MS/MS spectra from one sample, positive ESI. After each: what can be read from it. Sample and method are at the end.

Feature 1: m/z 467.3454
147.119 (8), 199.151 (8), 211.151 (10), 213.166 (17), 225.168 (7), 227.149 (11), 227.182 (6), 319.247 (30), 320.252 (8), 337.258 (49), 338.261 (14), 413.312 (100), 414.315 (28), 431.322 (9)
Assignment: Mass differences fit 3 H2O to 413.312. RT = 5.4 min

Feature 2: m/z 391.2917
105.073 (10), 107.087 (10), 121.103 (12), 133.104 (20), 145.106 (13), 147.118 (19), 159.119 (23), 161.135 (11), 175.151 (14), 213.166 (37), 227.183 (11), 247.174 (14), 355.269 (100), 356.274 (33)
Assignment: Mass differences fit 2 H2O to 355.269. RT = 5.2 min

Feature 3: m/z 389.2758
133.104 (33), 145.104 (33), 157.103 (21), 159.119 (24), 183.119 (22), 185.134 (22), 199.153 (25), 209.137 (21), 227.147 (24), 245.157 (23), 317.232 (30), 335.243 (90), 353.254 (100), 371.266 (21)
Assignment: Mass differences fit H2O to 371.266, 2 H2O to 353.254, 3 H2O to 335.243. RT = 4.9 min

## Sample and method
Organism or sample type: Homo sapiens
MS platform: impact
Run details: material: feces; treatment: surgery (ileocolonic resection or colectomy); clinical group: Crohn's disease
Data set: SEED Grants - IBD Fecal
